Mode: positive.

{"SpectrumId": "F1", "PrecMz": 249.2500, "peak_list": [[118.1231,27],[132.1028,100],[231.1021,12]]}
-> Unknown. Elutes at 31.7 min.

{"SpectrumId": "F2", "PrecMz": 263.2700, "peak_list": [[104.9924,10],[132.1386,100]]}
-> Ion formula probably C14H35N2O2+. Confidence 0.74. Elutes at 33.1 min.
Annotated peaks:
  132.1386: C7H18NO+ loss of C7H17NO

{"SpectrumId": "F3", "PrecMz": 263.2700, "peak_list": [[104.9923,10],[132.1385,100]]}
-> Ion formula probably C14H35N2O2+. Confidence 0.74. Elutes at 32.6 min.
Annotated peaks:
  132.1385: C7H18NO+ loss of C7H17NO

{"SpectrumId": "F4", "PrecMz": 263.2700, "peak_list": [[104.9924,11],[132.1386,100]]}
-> Ion formula probably C14H35N2O2+. Confidence 0.74. Elutes at 33.7 min.
Annotated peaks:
  132.1386: C7H18NO+ loss of C7H17NO

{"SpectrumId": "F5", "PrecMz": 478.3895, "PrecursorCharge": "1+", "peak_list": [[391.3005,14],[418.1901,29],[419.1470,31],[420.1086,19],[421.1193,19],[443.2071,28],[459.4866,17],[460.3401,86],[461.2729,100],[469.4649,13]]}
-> Ion formula probably C29H52NO4+. Elutes at 33.9 min.

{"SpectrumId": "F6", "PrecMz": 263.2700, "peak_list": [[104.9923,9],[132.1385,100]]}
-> Ion formula probably C14H35N2O2+. Confidence 0.74. Elutes at 32.2 min.
Annotated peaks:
  132.1385: C7H18NO+ loss of C7H17NO

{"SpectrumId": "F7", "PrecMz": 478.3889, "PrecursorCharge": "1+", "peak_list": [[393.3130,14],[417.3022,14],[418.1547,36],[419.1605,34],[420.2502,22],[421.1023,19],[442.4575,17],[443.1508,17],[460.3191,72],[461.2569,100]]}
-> Ion formula probably C29H52NO4+. This scan alone may not settle the call. Elutes at 33.0 min.

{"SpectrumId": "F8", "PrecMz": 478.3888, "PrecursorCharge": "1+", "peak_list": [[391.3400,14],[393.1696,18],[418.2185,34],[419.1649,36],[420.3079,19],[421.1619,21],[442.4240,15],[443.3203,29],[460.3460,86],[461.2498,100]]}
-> Ion formula probably C29H52NO4+. This scan alone may not settle the call. Elutes at 32.2 min.

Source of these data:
Species: Homo sapiens
MS platform: LTQ Velos ETD
Preparation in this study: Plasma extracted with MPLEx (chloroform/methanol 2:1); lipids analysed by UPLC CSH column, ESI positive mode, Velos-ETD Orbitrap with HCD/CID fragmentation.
Sample metadata: material: blood plasma; method: LC-MS/MS lipidomics, positive mode
Project: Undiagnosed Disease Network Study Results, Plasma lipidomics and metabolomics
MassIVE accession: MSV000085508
